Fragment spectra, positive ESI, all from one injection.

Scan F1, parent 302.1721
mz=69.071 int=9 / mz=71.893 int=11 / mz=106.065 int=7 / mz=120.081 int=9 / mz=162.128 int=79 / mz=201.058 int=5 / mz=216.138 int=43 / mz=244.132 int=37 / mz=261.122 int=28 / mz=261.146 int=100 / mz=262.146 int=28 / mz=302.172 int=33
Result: By mass alone: 162.128 C11H16N+, 120.081 C8H10N+, 106.065 C7H8N+, 69.071 C5H9+. Formula: undetermined. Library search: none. RT = 781 s

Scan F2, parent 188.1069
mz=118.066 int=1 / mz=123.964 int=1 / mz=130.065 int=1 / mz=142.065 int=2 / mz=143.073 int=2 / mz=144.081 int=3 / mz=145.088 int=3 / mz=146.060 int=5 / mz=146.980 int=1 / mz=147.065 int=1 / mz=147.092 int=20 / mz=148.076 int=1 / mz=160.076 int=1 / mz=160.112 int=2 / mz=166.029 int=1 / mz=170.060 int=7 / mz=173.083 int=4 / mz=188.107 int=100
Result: The ion is C12H14NO+. RT = 779 s

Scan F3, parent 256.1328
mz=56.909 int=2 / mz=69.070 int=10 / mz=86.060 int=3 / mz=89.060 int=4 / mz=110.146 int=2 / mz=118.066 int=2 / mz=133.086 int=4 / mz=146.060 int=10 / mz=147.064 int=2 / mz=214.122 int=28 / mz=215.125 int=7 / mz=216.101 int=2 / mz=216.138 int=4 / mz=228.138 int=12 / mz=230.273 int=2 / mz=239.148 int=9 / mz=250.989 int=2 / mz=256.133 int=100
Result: Ion C16H18NO2+, likely [M+H]+ of C16H17NO2; structure open. RT = 781 s.
Peaks:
- m/z 256.133 C16H18NO2+ (precursor)
- m/z 228.138 C15H18NO+
- m/z 216.101 C13H14NO2+
- m/z 214.122 C14H16NO+
- m/z 146.060 C9H8NO+
- m/z 118.066 C8H8N+
- m/z 86.060 C4H8NO+
- m/z 69.070 C5H9+

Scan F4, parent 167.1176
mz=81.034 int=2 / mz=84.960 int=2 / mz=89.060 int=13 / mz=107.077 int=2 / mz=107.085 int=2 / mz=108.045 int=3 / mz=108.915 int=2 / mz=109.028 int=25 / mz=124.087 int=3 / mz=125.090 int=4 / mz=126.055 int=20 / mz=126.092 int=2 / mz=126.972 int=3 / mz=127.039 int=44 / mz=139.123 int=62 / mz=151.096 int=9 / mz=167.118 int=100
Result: Best ion formula, uncertain: C9H15N2O+. The call may need more than this one scan. RT = 774 s

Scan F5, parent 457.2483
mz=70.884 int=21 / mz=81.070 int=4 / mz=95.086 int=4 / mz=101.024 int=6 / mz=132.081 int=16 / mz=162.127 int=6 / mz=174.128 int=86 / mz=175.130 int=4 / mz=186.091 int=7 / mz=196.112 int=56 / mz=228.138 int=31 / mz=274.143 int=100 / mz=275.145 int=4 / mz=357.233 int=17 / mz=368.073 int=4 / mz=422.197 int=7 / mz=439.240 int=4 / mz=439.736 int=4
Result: Best ion formula, uncertain: C29H33N2O3+. RT = 770 s.
Peaks:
- m/z 439.240 C29H31N2O2+
- m/z 357.233 C25H29N2+
- m/z 274.143 C16H20NO3+
- m/z 228.138 C15H18NO+
- m/z 196.112 C14H14N+
- m/z 186.091 C12H12NO+
- m/z 174.128 C12H16N+
- m/z 162.127 C11H16N+
- m/z 132.081 C9H10N+
- m/z 101.024 C4H5O3+
- m/z 95.086 C7H11+

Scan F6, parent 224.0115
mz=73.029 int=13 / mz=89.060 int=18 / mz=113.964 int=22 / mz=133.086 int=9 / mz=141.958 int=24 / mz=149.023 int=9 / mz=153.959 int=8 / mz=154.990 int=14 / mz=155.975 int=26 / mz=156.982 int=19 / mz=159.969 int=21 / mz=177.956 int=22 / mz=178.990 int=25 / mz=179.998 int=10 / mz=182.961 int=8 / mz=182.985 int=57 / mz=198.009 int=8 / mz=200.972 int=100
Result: Likely inorganic or metal-containing ion. RT = 779 s

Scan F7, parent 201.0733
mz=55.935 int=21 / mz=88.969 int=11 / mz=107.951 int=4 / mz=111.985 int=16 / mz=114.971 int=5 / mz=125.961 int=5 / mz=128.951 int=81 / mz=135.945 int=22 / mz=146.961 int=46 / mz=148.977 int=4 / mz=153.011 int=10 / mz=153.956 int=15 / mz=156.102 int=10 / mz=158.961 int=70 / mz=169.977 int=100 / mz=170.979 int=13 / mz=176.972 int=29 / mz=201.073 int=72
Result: Likely inorganic or metal-containing ion. RT = 768 s

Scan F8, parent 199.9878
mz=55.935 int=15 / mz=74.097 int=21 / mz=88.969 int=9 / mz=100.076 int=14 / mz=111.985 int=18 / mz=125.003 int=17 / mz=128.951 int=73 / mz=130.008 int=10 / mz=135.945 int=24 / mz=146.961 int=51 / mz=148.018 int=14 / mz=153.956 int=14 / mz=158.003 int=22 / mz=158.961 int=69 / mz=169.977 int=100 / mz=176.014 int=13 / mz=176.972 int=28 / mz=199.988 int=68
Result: Probably not a sample metabolite as such: iron adduct ion, FeC5H8N2O3+. RT = 774 s

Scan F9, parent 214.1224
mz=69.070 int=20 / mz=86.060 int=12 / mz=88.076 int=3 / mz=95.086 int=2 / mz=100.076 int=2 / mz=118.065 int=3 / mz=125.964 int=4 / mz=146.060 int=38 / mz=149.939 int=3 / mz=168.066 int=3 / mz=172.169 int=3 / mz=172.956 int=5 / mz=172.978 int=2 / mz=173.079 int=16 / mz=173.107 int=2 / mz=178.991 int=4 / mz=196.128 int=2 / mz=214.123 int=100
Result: Ion C14H16NO+, likely [M+H]+ of C14H15NO; structure open. RT = 776 s.
Peaks:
- m/z 214.123 C14H16NO+ (precursor)
- m/z 146.060 C9H8NO+
- m/z 118.065 C8H8N+
- m/z 100.076 C5H10NO+
- m/z 95.086 C7H11+
- m/z 88.076 C4H10NO+
- m/z 86.060 C4H8NO+
- m/z 69.070 C5H9+
Possible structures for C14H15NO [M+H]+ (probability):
- 6-(3-methylbut-2-enyl)-1H-indole-3-carbaldehyde, CC(C)=CCc1ccc2c(C=O)c[nH]c2c1: 7%
- 1-(3-methylbut-2-enyl)indole-3-carbaldehyde, CC(C)=CCn1cc(C=O)c2ccccc21: 5%
- 2-(2-methyl-3-en-2-yl)-1H-indole-3-carbaldehyde, C=CC(C)(C)c1[nH]c2ccccc2c1C=O: 4%
- other: 84%

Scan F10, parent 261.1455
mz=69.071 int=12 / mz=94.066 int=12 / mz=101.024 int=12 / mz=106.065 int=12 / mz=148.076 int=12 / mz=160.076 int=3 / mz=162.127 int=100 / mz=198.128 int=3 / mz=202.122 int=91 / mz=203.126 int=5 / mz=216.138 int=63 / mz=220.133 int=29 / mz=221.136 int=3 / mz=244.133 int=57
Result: By mass alone: 101.024 C4H5O3+, 94.066 C6H8N+, 69.071 C5H9+. Formula: undetermined. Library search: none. RT = 782 s

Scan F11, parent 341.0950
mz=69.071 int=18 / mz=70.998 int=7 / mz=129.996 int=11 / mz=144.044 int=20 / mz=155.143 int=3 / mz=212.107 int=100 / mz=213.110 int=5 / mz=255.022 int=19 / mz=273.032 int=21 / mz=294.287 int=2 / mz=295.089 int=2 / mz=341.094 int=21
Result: Ion C18H17N2O3S+, likely [M+H]+ of C18H16N2O3S; structure open. RT = 780 s.
Peaks:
- m/z 341.094 C18H17N2O3S+ (precursor)
- m/z 273.032 C13H9N2O3S+
- m/z 255.022 C13H7N2O2S+
- m/z 212.107 C14H14NO+
- m/z 144.044 C9H6NO+
- m/z 129.996 C4H4NO2S+
- m/z 69.071 C5H9+
Possible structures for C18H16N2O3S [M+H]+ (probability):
- CC(C)=CCn1cc(C(=O)c2nc(C(=O)O)cs2)c2ccccc21 (in silico): 10%
- other: 90%

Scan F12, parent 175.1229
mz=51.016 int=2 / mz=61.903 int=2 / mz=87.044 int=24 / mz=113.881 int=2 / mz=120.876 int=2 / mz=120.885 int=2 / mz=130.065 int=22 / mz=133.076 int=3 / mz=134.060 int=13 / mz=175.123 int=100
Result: The ion is C11H15N2+. RT = 777 s

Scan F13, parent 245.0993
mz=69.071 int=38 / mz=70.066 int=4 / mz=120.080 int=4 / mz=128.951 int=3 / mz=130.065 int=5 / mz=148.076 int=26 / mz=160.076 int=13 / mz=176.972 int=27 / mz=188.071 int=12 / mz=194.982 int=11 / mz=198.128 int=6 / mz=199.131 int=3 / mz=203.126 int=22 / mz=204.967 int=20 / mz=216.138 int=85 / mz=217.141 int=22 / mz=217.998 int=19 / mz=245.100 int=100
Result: By mass alone: 69.071 C5H9+. Formula: undetermined. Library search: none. RT = 770 s

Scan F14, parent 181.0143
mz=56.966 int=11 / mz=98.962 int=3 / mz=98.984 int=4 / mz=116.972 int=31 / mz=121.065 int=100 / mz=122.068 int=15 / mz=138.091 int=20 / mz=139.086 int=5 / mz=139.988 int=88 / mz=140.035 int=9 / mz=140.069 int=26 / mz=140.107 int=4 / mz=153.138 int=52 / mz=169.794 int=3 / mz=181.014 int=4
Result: Formula: undetermined. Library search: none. RT = 774 s

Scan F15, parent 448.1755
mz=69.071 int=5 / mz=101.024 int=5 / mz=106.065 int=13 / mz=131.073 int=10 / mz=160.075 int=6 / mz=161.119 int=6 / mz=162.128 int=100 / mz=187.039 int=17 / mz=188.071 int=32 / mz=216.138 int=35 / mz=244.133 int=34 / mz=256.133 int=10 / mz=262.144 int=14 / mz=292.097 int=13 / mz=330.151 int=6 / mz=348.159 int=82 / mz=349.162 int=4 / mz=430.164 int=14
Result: Best ion formula, uncertain: C26H26NO6+. RT = 775 s.
Peaks:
- m/z 430.164 C26H24NO5+
- m/z 348.159 C22H22NO3+
- m/z 330.151 C22H20NO2+
- m/z 292.097 C18H14NO3+
- m/z 262.144 C15H20NO3+
- m/z 256.133 C16H18NO2+
- m/z 244.133 C15H18NO2+
- m/z 216.138 C14H18NO+
- m/z 188.071 C11H10NO2+
- m/z 187.039 C11H7O3+
- m/z 162.128 C11H16N+
- m/z 160.075 C10H10NO+
- m/z 131.073 C9H9N+•
- m/z 106.065 C7H8N+
- m/z 101.024 C4H5O3+
- m/z 69.071 C5H9+

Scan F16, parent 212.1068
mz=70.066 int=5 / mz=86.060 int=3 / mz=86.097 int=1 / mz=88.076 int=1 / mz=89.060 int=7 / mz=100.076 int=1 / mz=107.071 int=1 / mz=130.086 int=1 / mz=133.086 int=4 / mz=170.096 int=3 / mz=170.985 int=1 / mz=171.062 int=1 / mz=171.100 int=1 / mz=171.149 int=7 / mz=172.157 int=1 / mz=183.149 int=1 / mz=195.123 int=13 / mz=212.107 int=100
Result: The ion is C14H14NO+. Possibly formed in the source. RT = 772 s

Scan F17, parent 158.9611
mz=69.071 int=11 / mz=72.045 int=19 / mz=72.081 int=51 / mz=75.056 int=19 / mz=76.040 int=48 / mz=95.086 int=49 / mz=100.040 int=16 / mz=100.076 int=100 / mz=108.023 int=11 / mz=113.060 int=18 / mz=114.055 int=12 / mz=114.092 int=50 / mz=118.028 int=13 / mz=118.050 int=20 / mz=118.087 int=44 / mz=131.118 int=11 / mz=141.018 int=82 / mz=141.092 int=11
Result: Formula: undetermined. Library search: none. RT = 782 s

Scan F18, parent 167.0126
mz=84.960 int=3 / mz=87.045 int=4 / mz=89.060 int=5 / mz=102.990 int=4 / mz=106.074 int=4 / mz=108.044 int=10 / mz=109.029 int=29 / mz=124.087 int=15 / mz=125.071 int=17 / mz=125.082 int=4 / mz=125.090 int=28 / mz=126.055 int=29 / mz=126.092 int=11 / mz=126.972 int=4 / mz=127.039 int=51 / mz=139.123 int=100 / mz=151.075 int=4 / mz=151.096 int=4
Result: Formula: undetermined. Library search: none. RT = 772 s

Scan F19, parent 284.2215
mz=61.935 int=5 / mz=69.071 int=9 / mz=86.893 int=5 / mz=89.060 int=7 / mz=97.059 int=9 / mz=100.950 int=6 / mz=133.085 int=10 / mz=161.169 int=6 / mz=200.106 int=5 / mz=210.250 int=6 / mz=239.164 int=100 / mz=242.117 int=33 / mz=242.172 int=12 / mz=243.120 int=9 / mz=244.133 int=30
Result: Best ion formula, uncertain: C16H30NO3+. RT = 780 s.
Peaks:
- m/z 239.164 C14H23O3+
- m/z 69.071 C5H9+

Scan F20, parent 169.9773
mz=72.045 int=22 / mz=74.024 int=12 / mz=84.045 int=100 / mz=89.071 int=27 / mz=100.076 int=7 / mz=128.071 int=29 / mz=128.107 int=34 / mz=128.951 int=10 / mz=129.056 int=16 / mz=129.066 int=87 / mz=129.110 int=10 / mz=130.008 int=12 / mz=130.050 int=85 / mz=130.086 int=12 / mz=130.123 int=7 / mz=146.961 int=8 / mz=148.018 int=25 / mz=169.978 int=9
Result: By mass alone: 74.024 C2H4NO2+. Formula: undetermined. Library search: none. RT = 772 s

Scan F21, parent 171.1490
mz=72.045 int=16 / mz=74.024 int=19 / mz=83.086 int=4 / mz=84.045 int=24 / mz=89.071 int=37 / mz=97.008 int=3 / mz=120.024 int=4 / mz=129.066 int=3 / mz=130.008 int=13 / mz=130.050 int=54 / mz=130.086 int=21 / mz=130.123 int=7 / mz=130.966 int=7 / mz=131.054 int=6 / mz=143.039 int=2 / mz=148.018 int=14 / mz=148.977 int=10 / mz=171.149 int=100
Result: Best ion formula, uncertain: C9H19N2O+. Possibly formed in the source. RT = 774 s

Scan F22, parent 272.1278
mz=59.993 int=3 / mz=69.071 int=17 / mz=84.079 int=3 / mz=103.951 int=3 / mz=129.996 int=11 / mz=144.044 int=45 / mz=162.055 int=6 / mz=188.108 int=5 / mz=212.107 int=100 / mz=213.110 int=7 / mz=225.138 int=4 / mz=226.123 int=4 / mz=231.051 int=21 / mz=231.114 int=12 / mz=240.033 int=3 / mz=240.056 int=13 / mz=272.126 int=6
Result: Ion C16H18NO3+, likely [M+H]+ of C16H17NO3; structure open. RT = 782 s.
Peaks:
- m/z 272.126 C16H18NO3+ (precursor)
- m/z 212.107 C14H14NO+
- m/z 188.108 C12H14NO+
- m/z 162.055 C9H8NO2+
- m/z 144.044 C9H6NO+
- m/z 69.071 C5H9+
Possible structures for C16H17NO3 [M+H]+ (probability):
- methyl 2-[1-(cyclobutylmethyl)indol-3-yl]-2-oxoacetate, COC(=O)C(=O)c1cn(CC2CCC2)c2ccccc12: 26%
- other: 74%

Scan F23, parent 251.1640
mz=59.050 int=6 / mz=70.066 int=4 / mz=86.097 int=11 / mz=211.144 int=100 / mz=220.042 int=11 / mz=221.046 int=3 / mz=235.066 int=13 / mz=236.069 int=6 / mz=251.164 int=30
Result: By mass alone: 86.097 C5H12N+, 59.050 C3H7O+. Formula: undetermined. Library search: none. RT = 775 s

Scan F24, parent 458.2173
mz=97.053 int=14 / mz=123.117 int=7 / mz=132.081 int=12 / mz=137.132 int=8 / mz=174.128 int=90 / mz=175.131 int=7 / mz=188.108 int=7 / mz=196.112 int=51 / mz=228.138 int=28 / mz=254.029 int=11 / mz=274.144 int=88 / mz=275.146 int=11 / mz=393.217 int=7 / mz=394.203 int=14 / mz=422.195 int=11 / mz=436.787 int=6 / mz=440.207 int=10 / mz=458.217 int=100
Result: Precursor loses H2O to 440.207, 2 H2O to 422.195, CH2O2 + H2O to 394.203. By mass alone: 174.128 C12H16N+, 137.132 C10H17+, 132.081 C9H10N+, 123.117 C9H15+. Formula: undetermined. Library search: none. RT = 769 s

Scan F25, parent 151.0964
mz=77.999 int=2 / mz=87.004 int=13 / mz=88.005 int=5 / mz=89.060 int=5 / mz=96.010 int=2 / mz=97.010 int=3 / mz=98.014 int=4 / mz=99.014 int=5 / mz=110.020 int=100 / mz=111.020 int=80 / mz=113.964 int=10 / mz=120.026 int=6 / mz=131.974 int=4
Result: Best ion formula, uncertain: C6H15O4+. Much of the strong signal is not assigned to this ion. RT = 780 s

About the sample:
Organisms in the study include: Maribacter ulvicola strain DSM 15366, Algoriphagus sp. PR1, Zobellia uliginosa, Labrenzia sp. 011
Extract: SPE with methanol steps (20, 50, 100%)
Medium: marine broth
Title: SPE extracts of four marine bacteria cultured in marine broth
